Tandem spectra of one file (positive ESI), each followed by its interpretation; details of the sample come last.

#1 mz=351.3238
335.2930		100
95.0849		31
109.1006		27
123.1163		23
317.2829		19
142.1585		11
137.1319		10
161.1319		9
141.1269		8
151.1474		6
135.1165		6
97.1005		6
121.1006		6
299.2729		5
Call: Small ions: 151.1474 C11H19+, 142.1585 C9H20N+, 141.1269 C9H17O+, 137.1319 C10H17+, 135.1165 C10H15+, 123.1163 C9H15+, 121.1006 C9H13+, 109.1006 C8H13+, 97.1005 C7H13+, 95.0849 C7H11+. Observed at 16.0 min.

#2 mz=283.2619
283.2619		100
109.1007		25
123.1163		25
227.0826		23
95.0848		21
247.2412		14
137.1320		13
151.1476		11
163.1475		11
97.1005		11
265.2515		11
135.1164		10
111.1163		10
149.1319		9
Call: Small ions: 151.1476 C11H19+, 137.1320 C10H17+, 123.1163 C9H15+, 111.1163 C8H15+, 109.1007 C8H13+, 97.1005 C7H13+, 95.0848 C7H11+. Observed at 15.9 min.

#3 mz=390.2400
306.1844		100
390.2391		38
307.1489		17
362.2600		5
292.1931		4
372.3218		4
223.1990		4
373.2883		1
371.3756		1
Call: No annotation. Observed at 14.6 min.

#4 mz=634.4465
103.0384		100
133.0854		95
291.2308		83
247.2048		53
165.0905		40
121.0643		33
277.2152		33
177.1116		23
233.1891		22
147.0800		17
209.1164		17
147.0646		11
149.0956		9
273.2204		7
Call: Small ions: 149.0956 C10H13O+, 133.0854 C6H13O3+, 121.0643 C8H9O+, 103.0384 C4H7O3+. Commonly read as 133.0854 (polyethylene glycol unit), though other structures fit. Observed at 15.1 min.

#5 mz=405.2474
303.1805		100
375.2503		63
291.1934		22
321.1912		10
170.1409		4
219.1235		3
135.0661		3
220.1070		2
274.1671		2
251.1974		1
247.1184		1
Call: Unknown. Observed at 15.4 min.

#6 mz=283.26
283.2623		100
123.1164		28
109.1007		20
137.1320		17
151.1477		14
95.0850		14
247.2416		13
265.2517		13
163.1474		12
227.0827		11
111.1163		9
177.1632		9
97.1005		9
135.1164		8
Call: No annotation. Observed at 14.9 min.

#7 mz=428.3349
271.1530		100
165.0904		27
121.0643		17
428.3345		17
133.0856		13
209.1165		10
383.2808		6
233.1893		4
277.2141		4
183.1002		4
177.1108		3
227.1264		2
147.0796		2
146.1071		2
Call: Small ions: 133.0856 C6H13O3+, 121.0643 C8H9O+. Observed at 14.7 min.

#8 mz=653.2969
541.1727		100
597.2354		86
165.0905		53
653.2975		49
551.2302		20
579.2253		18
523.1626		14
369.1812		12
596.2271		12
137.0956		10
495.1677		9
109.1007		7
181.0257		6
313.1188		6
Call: Small ions: 137.0956 C9H13O+, 109.1007 C8H13+. Observed at 16.1 min.

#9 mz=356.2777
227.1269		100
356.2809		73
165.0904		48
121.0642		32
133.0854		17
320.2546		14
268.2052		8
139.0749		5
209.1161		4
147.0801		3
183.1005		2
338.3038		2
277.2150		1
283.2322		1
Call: Small ions: 133.0854 C6H13O3+. Commonly read as 133.0854 (polyethylene glycol unit), though other structures fit. Observed at 14.8 min.

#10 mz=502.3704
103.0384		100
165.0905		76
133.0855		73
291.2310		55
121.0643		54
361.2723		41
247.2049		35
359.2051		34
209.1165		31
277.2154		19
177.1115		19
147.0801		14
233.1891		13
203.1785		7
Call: Small ions: 133.0855 C6H13O3+, 121.0643 C8H9O+, 103.0384 C4H7O3+. Commonly read as 133.0855 (polyethylene glycol unit), though other structures fit. Observed at 15.0 min.

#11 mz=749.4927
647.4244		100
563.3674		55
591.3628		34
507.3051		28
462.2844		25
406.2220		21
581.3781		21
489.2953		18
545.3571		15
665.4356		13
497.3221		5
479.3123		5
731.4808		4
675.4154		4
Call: No confident match or formula. Observed at 16.2 min.

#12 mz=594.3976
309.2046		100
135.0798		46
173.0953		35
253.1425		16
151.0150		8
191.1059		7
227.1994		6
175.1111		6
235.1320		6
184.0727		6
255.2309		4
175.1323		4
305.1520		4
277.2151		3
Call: Small ions: 135.0798 C9H11O+. Observed at 15.7 min.

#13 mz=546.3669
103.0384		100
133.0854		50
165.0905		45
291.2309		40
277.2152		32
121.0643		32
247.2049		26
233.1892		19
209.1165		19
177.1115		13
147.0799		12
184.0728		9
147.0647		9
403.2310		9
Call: Small ions: 133.0854 C6H13O3+, 121.0643 C8H9O+, 103.0384 C4H7O3+. Commonly read as 133.0854 (polyethylene glycol unit), though other structures fit. Observed at 16.3 min.

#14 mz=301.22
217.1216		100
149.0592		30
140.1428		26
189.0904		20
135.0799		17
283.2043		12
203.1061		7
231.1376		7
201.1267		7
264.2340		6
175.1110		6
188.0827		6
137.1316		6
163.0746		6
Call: Small ions: 137.1316 C10H17+. Observed at 15.7 min.

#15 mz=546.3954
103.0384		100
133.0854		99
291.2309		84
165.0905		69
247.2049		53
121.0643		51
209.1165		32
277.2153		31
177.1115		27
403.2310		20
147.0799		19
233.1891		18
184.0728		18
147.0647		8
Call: Small ions: 133.0854 C6H13O3+, 121.0643 C8H9O+, 103.0384 C4H7O3+. Commonly read as 133.0854 (polyethylene glycol unit), though other structures fit. Observed at 15.3 min.

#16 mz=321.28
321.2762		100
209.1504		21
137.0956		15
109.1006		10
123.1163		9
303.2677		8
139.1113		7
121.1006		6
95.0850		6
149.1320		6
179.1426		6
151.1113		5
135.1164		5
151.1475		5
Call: Small ions: 151.1475 C11H19+, 151.1113 C10H15O+, 149.1320 C11H17+, 139.1113 C9H15O+, 137.0956 C9H13O+, 135.1164 C10H15+, 123.1163 C9H15+, 121.1006 C9H13+, 109.1006 C8H13+, 95.0850 C7H11+. Observed at 15.2 min.

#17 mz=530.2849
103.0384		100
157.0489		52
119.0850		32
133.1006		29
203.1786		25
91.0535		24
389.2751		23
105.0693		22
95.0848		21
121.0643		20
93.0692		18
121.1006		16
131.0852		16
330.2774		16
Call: Small ions: 133.1006 C10H13+, 131.0852 C10H11+, 121.1006 C9H13+, 121.0643 C8H9O+, 119.0850 C9H11+, 105.0693 C8H9+, 103.0384 C4H7O3+, 95.0848 C7H11+, 93.0692 C7H9+, 91.0535 C7H7+. Commonly read as 91.0535 (benzyl or tropylium), though other structures fit. Observed at 16.7 min.

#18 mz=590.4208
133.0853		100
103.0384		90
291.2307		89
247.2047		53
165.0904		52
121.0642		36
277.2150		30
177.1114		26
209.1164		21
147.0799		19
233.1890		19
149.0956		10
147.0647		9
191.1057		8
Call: Small ions: 149.0956 C10H13O+, 133.0853 C6H13O3+, 103.0384 C4H7O3+. Commonly read as 133.0853 (polyethylene glycol unit), though other structures fit. Observed at 15.2 min.

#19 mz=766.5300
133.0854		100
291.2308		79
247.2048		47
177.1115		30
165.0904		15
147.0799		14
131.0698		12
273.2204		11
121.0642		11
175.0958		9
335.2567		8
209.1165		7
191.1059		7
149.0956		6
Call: Small ions: 149.0956 C10H13O+, 133.0854 C6H13O3+, 131.0698 C6H11O3+, 121.0642 C8H9O+. Commonly read as 133.0854 (polyethylene glycol unit), though other structures fit. Observed at 15.2 min.

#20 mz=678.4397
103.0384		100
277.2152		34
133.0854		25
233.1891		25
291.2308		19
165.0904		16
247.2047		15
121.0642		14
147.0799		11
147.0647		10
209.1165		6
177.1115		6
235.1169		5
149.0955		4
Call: Small ions: 133.0854 C6H13O3+, 121.0642 C8H9O+, 103.0384 C4H7O3+. Commonly read as 133.0854 (polyethylene glycol unit), though other structures fit. Observed at 15.0 min.

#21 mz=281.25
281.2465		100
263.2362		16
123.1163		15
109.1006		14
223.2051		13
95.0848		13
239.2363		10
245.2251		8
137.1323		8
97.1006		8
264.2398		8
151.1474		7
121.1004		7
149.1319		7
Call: No confident match or formula. Observed at 16.5 min.

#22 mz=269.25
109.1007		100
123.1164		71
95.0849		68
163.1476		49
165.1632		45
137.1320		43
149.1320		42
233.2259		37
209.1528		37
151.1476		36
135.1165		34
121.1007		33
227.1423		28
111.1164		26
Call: No annotation. Observed at 15.3 min.

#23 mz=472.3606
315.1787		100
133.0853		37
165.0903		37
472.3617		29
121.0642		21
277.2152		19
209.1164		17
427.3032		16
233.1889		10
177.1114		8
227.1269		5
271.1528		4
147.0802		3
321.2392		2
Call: Small ions: 133.0853 C6H13O3+. Commonly read as 133.0853 (polyethylene glycol unit), though other structures fit. Observed at 14.4 min.

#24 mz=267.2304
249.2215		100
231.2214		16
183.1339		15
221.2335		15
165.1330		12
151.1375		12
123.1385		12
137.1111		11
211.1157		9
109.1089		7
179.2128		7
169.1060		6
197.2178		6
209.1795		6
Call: Unknown. Observed at 16.3 min.

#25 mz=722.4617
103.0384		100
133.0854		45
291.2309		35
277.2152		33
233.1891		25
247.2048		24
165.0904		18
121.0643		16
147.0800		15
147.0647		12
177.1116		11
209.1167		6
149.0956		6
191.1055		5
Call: Small ions: 149.0956 C10H13O+, 133.0854 C6H13O3+, 121.0643 C8H9O+, 103.0384 C4H7O3+. Commonly read as 133.0854 (polyethylene glycol unit), though other structures fit. Observed at 14.8 min.

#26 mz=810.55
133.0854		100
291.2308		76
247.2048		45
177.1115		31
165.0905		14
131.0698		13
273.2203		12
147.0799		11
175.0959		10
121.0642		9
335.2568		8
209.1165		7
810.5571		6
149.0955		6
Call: Small ions: 149.0955 C10H13O+, 133.0854 C6H13O3+, 131.0698 C6H11O3+, 121.0642 C8H9O+. Commonly read as 133.0854 (polyethylene glycol unit), though other structures fit. Observed at 15.0 min.

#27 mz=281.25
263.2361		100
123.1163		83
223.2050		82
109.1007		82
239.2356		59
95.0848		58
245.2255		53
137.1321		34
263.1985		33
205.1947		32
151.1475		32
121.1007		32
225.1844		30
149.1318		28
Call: Not annotated. Observed at 15.1 min.

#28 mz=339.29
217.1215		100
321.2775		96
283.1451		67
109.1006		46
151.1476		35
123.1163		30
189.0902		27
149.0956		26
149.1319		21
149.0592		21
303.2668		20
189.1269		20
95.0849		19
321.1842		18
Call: Small ions: 151.1476 C11H19+, 149.1319 C11H17+, 123.1163 C9H15+, 109.1006 C8H13+, 95.0849 C7H11+. Observed at 14.8 min.

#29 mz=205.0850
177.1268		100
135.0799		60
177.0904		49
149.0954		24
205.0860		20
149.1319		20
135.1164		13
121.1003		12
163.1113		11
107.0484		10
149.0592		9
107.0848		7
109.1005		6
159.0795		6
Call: Small ions: 149.0954 C10H13O+, 135.0799 C9H11O+, 107.0848 C8H11+. Observed at 15.4 min.

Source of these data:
Source: Homo sapiens
MS platform: LTQ Orbitrap Velos
Study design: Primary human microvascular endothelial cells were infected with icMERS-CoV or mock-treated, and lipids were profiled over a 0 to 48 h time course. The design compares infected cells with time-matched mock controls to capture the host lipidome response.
Run details: extract: MPLEx chloroform phase (lipids); treatment: mock infection; time: 24 h; material: primary human microvascular endothelial cells; method: lipidomics, positive mode, HSS T3 column, LTQ Orbitrap Velos
Data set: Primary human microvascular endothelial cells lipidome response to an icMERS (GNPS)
Keywords: omics, lipidomics, MERS-CoV
